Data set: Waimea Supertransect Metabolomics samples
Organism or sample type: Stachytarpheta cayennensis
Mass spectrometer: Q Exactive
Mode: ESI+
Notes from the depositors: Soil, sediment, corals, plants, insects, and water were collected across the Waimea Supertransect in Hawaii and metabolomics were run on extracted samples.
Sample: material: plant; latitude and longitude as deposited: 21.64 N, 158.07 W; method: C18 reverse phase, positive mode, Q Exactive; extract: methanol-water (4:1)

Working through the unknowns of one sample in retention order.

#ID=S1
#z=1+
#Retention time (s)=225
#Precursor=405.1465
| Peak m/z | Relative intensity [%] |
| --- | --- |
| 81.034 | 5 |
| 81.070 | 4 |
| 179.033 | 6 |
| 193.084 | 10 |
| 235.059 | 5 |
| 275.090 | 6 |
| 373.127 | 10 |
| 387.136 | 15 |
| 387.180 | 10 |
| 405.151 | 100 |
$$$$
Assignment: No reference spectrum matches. No confident formula. Precursor loses H2O to 387.136. Small ions: 81.070 C6H9+, 81.034 C5H5O+.

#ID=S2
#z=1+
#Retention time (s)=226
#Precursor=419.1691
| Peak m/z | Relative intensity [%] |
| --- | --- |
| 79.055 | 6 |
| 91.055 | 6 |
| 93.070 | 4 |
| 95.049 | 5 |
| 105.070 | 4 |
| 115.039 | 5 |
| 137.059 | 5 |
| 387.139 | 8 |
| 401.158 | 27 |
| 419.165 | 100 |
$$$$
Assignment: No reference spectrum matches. No confident formula. Precursor loses H2O to 401.158. Small ions: 115.039 C5H7O3+, 105.070 C8H9+, 93.070 C7H9+, 91.055 C7H7+, 79.055 C6H7+.

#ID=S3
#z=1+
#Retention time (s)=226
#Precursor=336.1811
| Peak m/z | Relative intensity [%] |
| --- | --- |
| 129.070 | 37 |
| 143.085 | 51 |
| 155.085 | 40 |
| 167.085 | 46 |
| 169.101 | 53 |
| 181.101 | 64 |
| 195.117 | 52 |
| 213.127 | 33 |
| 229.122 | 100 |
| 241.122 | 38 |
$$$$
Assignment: Reads as calcium adduct ion (CaC14H32O6+). Confidence 0.56.

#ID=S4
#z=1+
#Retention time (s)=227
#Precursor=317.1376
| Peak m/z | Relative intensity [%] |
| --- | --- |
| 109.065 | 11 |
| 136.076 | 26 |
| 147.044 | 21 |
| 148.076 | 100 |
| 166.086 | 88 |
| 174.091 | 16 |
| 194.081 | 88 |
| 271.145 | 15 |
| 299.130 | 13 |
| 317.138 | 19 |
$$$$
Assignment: Composition C18H21O5+; not identified further. A better scan would help confirm this. Much of the strong signal is not assigned to this ion.

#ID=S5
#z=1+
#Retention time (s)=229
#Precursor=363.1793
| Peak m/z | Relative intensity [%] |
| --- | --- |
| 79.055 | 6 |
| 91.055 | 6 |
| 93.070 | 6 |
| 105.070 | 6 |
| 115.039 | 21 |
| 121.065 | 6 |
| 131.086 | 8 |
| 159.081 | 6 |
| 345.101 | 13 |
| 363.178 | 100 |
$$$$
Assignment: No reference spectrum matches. No confident formula. Small ions: 131.086 C10H11+, 121.065 C8H9O+, 115.039 C5H7O3+, 105.070 C8H9+, 93.070 C7H9+, 91.055 C7H7+, 79.055 C6H7+.

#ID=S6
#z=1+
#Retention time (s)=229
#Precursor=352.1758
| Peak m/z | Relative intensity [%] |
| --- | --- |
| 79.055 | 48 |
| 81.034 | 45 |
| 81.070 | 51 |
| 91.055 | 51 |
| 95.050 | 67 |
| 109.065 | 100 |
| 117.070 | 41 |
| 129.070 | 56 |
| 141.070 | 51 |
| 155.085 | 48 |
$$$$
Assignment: Best ion formula, uncertain: C18H26NO6+. The call may need more than this one scan. Confidence 0.68.
Peak assignments: 79.055 C6H7+ | 81.034 C5H5O+ | 81.070 C6H9+ | 91.055 C7H7+ | 95.050 C6H7O+ | 109.065 C7H9O+ | 117.070 C9H9+ | 129.070 C10H9+ | 141.070 C11H9+ | 155.085 C12H11+

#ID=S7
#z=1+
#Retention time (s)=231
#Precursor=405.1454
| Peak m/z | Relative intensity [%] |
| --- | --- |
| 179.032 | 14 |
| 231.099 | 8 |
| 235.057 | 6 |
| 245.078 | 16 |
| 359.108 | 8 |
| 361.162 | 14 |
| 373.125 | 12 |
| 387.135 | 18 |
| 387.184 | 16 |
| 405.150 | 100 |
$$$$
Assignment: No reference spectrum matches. No confident formula. Precursor loses H2O to 387.135.

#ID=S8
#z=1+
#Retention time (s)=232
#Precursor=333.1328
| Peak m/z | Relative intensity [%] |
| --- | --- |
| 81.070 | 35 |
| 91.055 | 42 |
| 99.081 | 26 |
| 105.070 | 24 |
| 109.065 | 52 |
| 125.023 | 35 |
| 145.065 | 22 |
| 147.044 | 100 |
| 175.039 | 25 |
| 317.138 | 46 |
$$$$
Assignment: Likely formula C18H20O6 ([M+H]+, ion C18H21O6+). Confidence 0.90.
Peak assignments: 81.070 C6H9+ | 91.055 C7H7+ | 99.081 C6H11O+ | 105.070 C8H9+ | 109.065 C7H9O+ | 125.023 C6H5O3+ | 145.065 C10H9O+ | 147.044 C9H7O2+ | 175.039 C10H7O3+
Structure candidates for C18H20O6 [M+H]+, most likely first: Oxirapentyn, C=C(C)C#CC12OC1C1OC(C)(C)C(OC(C)=O)CC13OC3C2=O 44% | Monocillin III, CC1CC2OC2CCC=CC(=O)Cc2cc(O)cc(O)c2C(=O)O1 9% | something else 47%

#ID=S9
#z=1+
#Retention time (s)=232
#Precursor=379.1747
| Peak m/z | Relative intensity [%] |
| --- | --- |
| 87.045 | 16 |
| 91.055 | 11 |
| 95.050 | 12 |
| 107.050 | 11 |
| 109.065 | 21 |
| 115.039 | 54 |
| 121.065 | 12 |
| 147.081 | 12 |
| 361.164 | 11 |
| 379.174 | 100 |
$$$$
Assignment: Best ion formula, uncertain: C20H27O7+. A better scan would help confirm this. Confidence 0.78.
Peak assignments: 87.045 C4H7O2+ | 91.055 C7H7+ | 95.050 C6H7O+ | 107.050 C7H7O+ | 109.065 C7H9O+ | 115.039 C5H7O3+ | 121.065 C8H9O+ | 147.081 C10H11O+ | 361.164 C20H25O6+ loss of H2O | 379.174 C20H27O7+ (precursor)

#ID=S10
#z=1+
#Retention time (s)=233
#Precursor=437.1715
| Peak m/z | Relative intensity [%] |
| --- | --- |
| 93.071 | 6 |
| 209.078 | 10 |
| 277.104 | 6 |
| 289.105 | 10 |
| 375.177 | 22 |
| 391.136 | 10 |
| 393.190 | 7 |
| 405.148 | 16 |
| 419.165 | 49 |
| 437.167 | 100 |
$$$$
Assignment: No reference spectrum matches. No confident formula. Precursor loses CH4O to 405.148. Small ions: 93.071 C7H9+.

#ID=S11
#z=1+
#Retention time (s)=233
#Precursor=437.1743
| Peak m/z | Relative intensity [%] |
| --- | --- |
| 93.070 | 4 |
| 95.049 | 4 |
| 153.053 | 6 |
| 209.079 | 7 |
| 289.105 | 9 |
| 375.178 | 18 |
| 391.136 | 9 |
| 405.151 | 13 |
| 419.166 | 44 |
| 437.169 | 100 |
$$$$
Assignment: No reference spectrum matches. No confident formula. Precursor loses H2O to 419.166. Small ions: 95.049 C6H7O+, 93.070 C7H9+.

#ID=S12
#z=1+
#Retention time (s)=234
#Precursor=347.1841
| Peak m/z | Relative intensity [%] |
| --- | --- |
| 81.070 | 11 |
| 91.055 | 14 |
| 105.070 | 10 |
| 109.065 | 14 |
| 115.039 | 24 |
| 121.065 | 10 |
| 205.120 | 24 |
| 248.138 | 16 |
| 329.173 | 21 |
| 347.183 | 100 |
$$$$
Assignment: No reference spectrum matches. Ranked ion formulas (unconfirmed): C18H28NaO5+, score 0.22. Precursor loses H2O to 329.173. Small ions: 115.039 C5H7O3+, 105.070 C8H9+, 91.055 C7H7+, 81.070 C6H9+.

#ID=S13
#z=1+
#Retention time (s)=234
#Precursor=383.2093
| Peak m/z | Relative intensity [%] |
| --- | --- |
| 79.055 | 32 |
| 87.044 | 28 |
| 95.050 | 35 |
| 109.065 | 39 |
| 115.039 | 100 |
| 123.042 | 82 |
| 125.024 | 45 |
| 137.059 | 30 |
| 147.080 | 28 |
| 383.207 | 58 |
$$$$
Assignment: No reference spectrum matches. No confident formula. Small ions: 125.024 C6H5O3+, 115.039 C5H7O3+, 95.050 C6H7O+, 87.044 C4H7O2+, 79.055 C6H7+.

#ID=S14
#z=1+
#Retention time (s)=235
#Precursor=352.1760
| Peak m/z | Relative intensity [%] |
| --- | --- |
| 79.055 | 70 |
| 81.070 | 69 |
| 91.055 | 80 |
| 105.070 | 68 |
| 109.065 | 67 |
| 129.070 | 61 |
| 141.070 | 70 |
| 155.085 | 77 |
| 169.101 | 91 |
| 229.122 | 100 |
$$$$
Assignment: Likely formula C18H22O6 ([M+NH4]+, ion C18H26NO6+). Confidence 0.79.
Peak assignments: 79.055 C6H7+ | 81.070 C6H9+ | 91.055 C7H7+ | 105.070 C8H9+ | 109.065 C7H9O+ | 129.070 C10H9+ | 141.070 C11H9+ | 155.085 C12H11+ | 169.101 C13H13+ | 229.122 C15H17O2+

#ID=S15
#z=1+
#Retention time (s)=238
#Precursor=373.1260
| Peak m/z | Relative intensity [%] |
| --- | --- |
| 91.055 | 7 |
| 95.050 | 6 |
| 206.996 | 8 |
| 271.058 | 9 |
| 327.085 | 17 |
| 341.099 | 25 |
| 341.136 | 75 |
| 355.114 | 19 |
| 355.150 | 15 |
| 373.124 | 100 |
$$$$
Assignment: Best ion formula, uncertain: C18H22NaO7+. Another ion of the same compound would help confirm this.
